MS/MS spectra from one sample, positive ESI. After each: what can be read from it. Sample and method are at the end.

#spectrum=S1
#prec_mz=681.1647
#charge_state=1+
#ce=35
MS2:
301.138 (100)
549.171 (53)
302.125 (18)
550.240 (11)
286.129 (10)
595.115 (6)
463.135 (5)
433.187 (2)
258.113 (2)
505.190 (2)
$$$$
Best ion formula, uncertain: C30H33O18+. A better scan would help confirm this. Some main peaks are unassigned, so the spectrum may be mixed. Retention time: 2916 s.

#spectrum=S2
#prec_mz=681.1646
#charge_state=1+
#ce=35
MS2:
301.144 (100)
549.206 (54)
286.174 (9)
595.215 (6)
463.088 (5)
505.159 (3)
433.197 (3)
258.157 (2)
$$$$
Best ion formula, uncertain: C30H33O18+. A better scan would help confirm this. Retention time: 2917 s.
Candidates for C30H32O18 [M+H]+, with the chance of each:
  Chrysoeriol 7-O-(6''-malonyl-apiosyl-glucoside), COc1cc(-c2cc(=O)c3c(O)cc(OC4OC(COC(=O)CC(=O)O)C(O)C(O)C4OC4OCC(O)(CO)C4O)cc3o2)ccc1O: 0.11
  COC(=O)C1OC(OC2C(Oc3cc(O)c4c(=O)cc(-c5ccc(OC)c(O)c5)oc4c3)OC(C(=O)OC)C(O)C2O)C(O)C(O)C1O: 0.03
  other: 0.86
Peak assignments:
  463.088 = C21H19O12+
  301.144 = C18H21O4+

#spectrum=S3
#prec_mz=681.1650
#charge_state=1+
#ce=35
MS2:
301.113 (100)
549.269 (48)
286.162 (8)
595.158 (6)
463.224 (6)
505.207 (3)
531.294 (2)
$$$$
Best ion formula, uncertain: C30H33O18+. A better scan would help confirm this. Retention time: 2923 s.
Candidates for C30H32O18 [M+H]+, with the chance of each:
  Chrysoeriol 7-O-(6''-malonyl-apiosyl-glucoside), COc1cc(-c2cc(=O)c3c(O)cc(OC4OC(COC(=O)CC(=O)O)C(O)C(O)C4OC4OCC(O)(CO)C4O)cc3o2)ccc1O: 0.11
  COC(=O)C1OC(OC2C(Oc3cc(O)c4c(=O)cc(-c5ccc(OC)c(O)c5)oc4c3)OC(C(=O)OC)C(O)C2O)C(O)C(O)C1O: 0.03
  other: 0.86
Peak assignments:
  301.113 = C10H21O10+

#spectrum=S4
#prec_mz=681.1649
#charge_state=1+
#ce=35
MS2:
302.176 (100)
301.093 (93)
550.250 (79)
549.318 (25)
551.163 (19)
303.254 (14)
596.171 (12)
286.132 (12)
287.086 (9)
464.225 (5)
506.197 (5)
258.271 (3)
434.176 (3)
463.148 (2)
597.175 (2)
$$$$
Best ion formula, uncertain: C30H33O18+. A better scan would help confirm this. Some main peaks are unassigned, so the spectrum may be mixed. Retention time: 2919 s.

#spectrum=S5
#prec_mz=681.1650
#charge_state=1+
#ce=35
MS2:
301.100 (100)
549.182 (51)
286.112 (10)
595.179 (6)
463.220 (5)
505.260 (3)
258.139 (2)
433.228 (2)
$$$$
Best ion formula, uncertain: C30H33O18+. A better scan would help confirm this. Retention time: 2922 s.

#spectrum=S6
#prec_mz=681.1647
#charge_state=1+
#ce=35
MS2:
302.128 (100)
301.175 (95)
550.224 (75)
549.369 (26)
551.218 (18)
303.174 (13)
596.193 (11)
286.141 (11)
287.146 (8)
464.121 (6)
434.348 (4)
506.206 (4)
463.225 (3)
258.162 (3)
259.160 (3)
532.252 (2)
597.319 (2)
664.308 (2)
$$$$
Best ion formula, uncertain: C30H33O18+. A better scan would help confirm this. Some main peaks are unassigned, so the spectrum may be mixed. Retention time: 2916 s.

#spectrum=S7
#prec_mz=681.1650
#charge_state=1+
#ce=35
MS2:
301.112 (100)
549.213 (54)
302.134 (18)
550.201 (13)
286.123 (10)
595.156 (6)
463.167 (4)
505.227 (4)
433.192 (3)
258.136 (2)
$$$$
Best ion formula, uncertain: C30H33O18+. A better scan would help confirm this. Retention time: 2922 s.
Candidates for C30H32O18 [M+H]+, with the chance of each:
  Chrysoeriol 7-O-(6''-malonyl-apiosyl-glucoside), COc1cc(-c2cc(=O)c3c(O)cc(OC4OC(COC(=O)CC(=O)O)C(O)C(O)C4OC4OCC(O)(CO)C4O)cc3o2)ccc1O: 0.11
  COC(=O)C1OC(OC2C(Oc3cc(O)c4c(=O)cc(-c5ccc(OC)c(O)c5)oc4c3)OC(C(=O)OC)C(O)C2O)C(O)C(O)C1O: 0.03
  other: 0.86
Peak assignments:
  301.112 = C10H21O10+

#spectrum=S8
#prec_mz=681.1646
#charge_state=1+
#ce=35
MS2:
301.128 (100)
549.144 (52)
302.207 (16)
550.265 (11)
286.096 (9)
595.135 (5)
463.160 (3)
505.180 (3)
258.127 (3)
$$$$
Best ion formula, uncertain: C30H33O18+. A better scan would help confirm this. Retention time: 2917 s.
Candidates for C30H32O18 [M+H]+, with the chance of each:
  Chrysoeriol 7-O-(6''-malonyl-apiosyl-glucoside), COc1cc(-c2cc(=O)c3c(O)cc(OC4OC(COC(=O)CC(=O)O)C(O)C(O)C4OC4OCC(O)(CO)C4O)cc3o2)ccc1O: 0.11
  COC(=O)C1OC(OC2C(Oc3cc(O)c4c(=O)cc(-c5ccc(OC)c(O)c5)oc4c3)OC(C(=O)OC)C(O)C2O)C(O)C(O)C1O: 0.03
  other: 0.86
Peak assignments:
  549.144 = C22H29O16+
  301.128 = C14H21O7+

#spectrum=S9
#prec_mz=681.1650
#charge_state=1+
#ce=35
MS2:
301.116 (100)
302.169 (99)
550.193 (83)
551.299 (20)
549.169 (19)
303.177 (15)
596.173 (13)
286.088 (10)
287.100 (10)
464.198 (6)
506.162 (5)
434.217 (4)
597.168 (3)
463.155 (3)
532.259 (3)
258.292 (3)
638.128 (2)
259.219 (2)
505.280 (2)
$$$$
Best ion formula, uncertain: C30H33O18+. A better scan would help confirm this. Some main peaks are unassigned, so the spectrum may be mixed. Retention time: 2922 s.

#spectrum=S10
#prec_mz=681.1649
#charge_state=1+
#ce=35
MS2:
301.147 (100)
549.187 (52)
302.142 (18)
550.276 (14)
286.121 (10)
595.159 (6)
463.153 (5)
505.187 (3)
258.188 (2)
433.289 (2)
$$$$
Best ion formula, uncertain: C30H33O18+. A better scan would help confirm this. Retention time: 2919 s.

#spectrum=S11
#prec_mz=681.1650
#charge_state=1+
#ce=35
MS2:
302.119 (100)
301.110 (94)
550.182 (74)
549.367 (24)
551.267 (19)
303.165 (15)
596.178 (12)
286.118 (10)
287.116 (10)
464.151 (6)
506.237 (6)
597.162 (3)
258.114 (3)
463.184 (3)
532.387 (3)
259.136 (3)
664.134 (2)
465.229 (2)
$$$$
Best ion formula, uncertain: C30H33O18+. A better scan would help confirm this. Retention time: 2921 s.

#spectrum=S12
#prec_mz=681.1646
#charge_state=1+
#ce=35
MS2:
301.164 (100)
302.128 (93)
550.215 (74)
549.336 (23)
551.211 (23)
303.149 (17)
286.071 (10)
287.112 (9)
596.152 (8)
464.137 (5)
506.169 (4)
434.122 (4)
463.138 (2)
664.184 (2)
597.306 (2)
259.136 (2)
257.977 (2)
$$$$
Best ion formula, uncertain: C30H33O18+. A better scan would help confirm this. Retention time: 2918 s.

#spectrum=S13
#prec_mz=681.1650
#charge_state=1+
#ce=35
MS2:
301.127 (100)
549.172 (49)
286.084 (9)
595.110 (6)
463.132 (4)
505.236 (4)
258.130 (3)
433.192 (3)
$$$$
Best ion formula, uncertain: C30H33O18+. A better scan would help confirm this. Retention time: 2920 s.
Candidates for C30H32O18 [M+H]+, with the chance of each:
  Chrysoeriol 7-O-(6''-malonyl-apiosyl-glucoside), COc1cc(-c2cc(=O)c3c(O)cc(OC4OC(COC(=O)CC(=O)O)C(O)C(O)C4OC4OCC(O)(CO)C4O)cc3o2)ccc1O: 0.11
  COC(=O)C1OC(OC2C(Oc3cc(O)c4c(=O)cc(-c5ccc(OC)c(O)c5)oc4c3)OC(C(=O)OC)C(O)C2O)C(O)C(O)C1O: 0.03
  other: 0.86
Peak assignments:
  595.110 = C29H23O14+
  301.127 = C14H21O7+

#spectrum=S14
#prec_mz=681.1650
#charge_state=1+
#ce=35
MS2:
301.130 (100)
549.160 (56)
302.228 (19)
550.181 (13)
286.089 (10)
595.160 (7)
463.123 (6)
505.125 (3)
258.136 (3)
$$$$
Best ion formula, uncertain: C30H33O18+. A better scan would help confirm this. Retention time: 2920 s.

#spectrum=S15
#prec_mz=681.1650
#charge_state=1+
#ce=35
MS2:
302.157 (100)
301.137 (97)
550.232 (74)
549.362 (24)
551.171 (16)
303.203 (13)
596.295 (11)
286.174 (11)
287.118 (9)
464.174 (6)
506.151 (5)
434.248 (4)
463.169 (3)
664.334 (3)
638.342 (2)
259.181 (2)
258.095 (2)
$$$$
Best ion formula, uncertain: C30H33O18+. A better scan would help confirm this. Some main peaks are unassigned, so the spectrum may be mixed. Retention time: 2923 s.

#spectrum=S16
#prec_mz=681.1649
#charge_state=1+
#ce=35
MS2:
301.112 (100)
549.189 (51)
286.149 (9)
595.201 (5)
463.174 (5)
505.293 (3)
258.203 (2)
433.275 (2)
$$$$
Best ion formula, uncertain: C30H33O18+. A better scan would help confirm this. Retention time: 2918 s.
Candidates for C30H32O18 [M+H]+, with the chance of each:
  Chrysoeriol 7-O-(6''-malonyl-apiosyl-glucoside), COc1cc(-c2cc(=O)c3c(O)cc(OC4OC(COC(=O)CC(=O)O)C(O)C(O)C4OC4OCC(O)(CO)C4O)cc3o2)ccc1O: 0.11
  COC(=O)C1OC(OC2C(Oc3cc(O)c4c(=O)cc(-c5ccc(OC)c(O)c5)oc4c3)OC(C(=O)OC)C(O)C2O)C(O)C(O)C1O: 0.03
  other: 0.86
Peak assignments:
  463.174 = C27H27O7+
  301.112 = C10H21O10+

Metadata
Listed for the study as a whole: Petroselinum crispum, blank sample
Acquired on: LTQ-FT (Thermo Fisher Scientific)
Sample: treatment: cultivation shelf grown, 34S labeled; cultivar: Paramount; tissue: root
Project: LC-MS analysis of parsley
Repository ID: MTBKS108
